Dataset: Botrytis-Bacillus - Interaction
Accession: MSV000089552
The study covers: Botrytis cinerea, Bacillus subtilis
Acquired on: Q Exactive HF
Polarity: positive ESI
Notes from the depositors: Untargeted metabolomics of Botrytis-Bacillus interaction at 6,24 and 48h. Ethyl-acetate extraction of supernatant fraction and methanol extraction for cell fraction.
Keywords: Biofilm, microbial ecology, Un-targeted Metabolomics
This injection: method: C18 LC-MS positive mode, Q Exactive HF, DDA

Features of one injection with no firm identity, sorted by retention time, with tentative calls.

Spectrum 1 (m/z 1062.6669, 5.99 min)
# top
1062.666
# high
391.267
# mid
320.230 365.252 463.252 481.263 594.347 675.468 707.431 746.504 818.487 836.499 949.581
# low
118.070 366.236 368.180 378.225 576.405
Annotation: [M+Na]+ of C52H93N7O14; a weak lead is CC(C)CCCCCCCCC(O)CC(=O)NC(CCC(=O)O)C(=O)NC(CC(C)C)C(=O)NC(CC(C)C)C(=O)NC(C(=O)NC(CC(=O)O)C(=O)NC(CC(C)C)C(=O)NC(CC(C)C)C(=O)O)C(C)C or something close to it. Class: Carboxylic acids and derivatives.

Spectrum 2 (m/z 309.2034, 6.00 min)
# top
105.070 [C8H9+] 131.086 [C10H11+]
# high
91.055 [C7H7+] 218.212 218.239 309.203 [C16H30NaO4+ (precursor)]
# mid
117.070 [C9H9+] 143.085 [C11H11+] 145.101 [C11H13+] 157.101 [C12H13+] 175.147 263.141 303.332
# low
52.080
Annotation: Likely formula C16H30O4 ([M+Na]+, ion C16H30NaO4+). This scan alone may not settle the call.
Structure candidates for C16H30O4 [M+Na]+, most likely first: 2,2,4-Trimethyl-1,3-pentadienol diisobutyrate, CC(C)C(=O)OCC(C)(C)C(OC(=O)C(C)C)C(C)C: 30%; 2,4,4-trimethylpentane-1,3-diyl bis(2-methylpropanoate), CC(C)C(=O)OCC(C)C(OC(=O)C(C)C)C(C)(C)C: 5%; not listed: 65%

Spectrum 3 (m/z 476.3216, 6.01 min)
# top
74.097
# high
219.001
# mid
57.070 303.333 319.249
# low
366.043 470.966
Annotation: Low-mass fragments fit 74.097 C4H12N+, 57.070 C4H9+.

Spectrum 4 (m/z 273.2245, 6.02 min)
# top
55.055 [C4H7+]
# high
57.071 [C4H9+] 71.086 [C5H11+]
# mid
85.102 [C6H13+] 219.178 [C12H27OS+ loss of C4H6]
# low
53.039 62.991 69.070 [C5H9+] 83.086 97.102 99.117 201.167 217.162 [C12H25OS+ loss of C4H8] 219.904 273.225 [C16H33OS+ (precursor)]
Annotation: Likely formula C16H32OS ([M+H]+, ion C16H33OS+).

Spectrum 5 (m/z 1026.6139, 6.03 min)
# top
86.097 [C5H12N+]
# high
84.045 [C4H6NO+] 104.053 [C4H10NS+] 217.137 [C10H21N2OS+] 245.132 324.216
# mid
72.081 [C4H10N+] 102.055 [C4H8NO2+] 172.115 [C9H18NS+] 199.180 [C11H23N2O+] 201.123 [C9H17N2O3+] 218.762 218.789 229.117 [C8H15N5O3+•] 328.186 342.231 [C21H30N2O2+•] 455.310 [C28H43N2OS+] 459.224
Annotation: Likely formula C50H87N7O13S ([M+H]+, ion C50H88N7O13S+).

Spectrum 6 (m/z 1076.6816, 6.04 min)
# top
1076.682 [C53H95N7NaO14+ (precursor)]
# mid
218.252 320.231 391.268 463.253 481.263 594.346 689.483 707.431 760.520 832.504 850.515 963.598 [C47H84N6NaO13+]
# low
365.252 366.238 375.275 491.284 590.415
Annotation: [M+Na]+ of C53H95N7O14; a weak lead is CCC(C)CCCCCCCCC(O)CC(=O)NC(CCC(=O)O)C(=O)NC(CC(C)C)C(=O)NC(CC(C)C)C(=O)NC(C(=O)NC(CC(=O)O)C(=O)NC(CC(C)C)C(=O)NC(CC(C)C)C(=O)O)C(C)C or something close to it.
Structure candidates for C53H95N7O14 [M+Na]+, most likely first: CC(C)CCCCCCCCCC(O)CC(=O)NC(CCC(=O)O)C(=O)NC(CC(C)C)C(=O)NC(CC(C)C)C(=O)NC(C(=O)NC(CC(=O)O)C(=O)NC(CC(C)C)C(=O)NC(CC(C)C)C(=O)O)C(C)C: 14%; CCC(C)CCCCCCCCC(O)CC(=O)NC(CCC(=O)O)C(=O)NC(CC(C)C)C(=O)NC(CC(C)C)C(=O)NC(C(=O)NC(CC(=O)O)C(=O)NC(CC(C)C)C(=O)NC(CC(C)C)C(=O)O)C(C)C: 13%; Gageostatin B, CCC(C)CC(C)CCCCCC(O)CC(=O)NC(CCC(=O)O)C(=O)NC(CC(C)C)C(=O)NC(CC(C)C)C(=O)NC(C(=O)NC(CC(=O)O)C(=O)NC(CC(C)C)C(=O)NC(CC(C)C)C(=O)O)C(C)C: 3%; not listed: 70%

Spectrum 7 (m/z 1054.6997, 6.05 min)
# top
86.097 [C5H12N+] 370.258 [C20H36NO5+]
# high
102.055 [C4H8NO2+] 199.180 [C11H23N2O+] 227.175 [C12H23N2O2+] 483.343 [C26H47N2O6+]
# mid
84.045 [C4H6NO+] 185.165 [C10H21N2O+] 201.123 [C9H17N2O3+] 229.118 [C10H17N2O4+] 240.232 [C15H30NO+] 328.186 342.263 441.270 596.426 685.449
# low
245.186 [C12H25N2O3+] 352.248 [C20H34NO4+]
Annotation: [M+H]+ of C53H95N7O14; a weak lead is CCC(C)CCCCCCCCC(O)CC(=O)NC(CCC(=O)O)C(=O)NC(CC(C)C)C(=O)NC(CC(C)C)C(=O)NC(C(=O)NC(CC(=O)O)C(=O)NC(CC(C)C)C(=O)NC(CC(C)C)C(=O)O)C(C)C or something close to it.
Structure candidates for C53H95N7O14 [M+H]+, most likely first: CCC(C)CCCCCCCCC(O)CC(=O)NC(CCC(=O)O)C(=O)NC(CC(C)C)C(=O)NC(CC(C)C)C(=O)NC(C(=O)NC(CC(=O)O)C(=O)NC(CC(C)C)C(=O)NC(CC(C)C)C(=O)O)C(C)C: 19%; CC(C)CCCCCCCCCC(O)CC(=O)NC(CCC(=O)O)C(=O)NC(CC(C)C)C(=O)NC(CC(C)C)C(=O)NC(C(=O)NC(CC(=O)O)C(=O)NC(CC(C)C)C(=O)NC(CC(C)C)C(=O)O)C(C)C: 12%; Gageostatin B, CCC(C)CC(C)CCCCCC(O)CC(=O)NC(CCC(=O)O)C(=O)NC(CC(C)C)C(=O)NC(CC(C)C)C(=O)NC(C(=O)NC(CC(=O)O)C(=O)NC(CC(C)C)C(=O)NC(CC(C)C)C(=O)O)C(C)C: 5%; not listed: 64%

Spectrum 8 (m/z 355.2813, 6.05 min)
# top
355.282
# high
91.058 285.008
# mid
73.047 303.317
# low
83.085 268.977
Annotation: Reads as siloxane background ion.
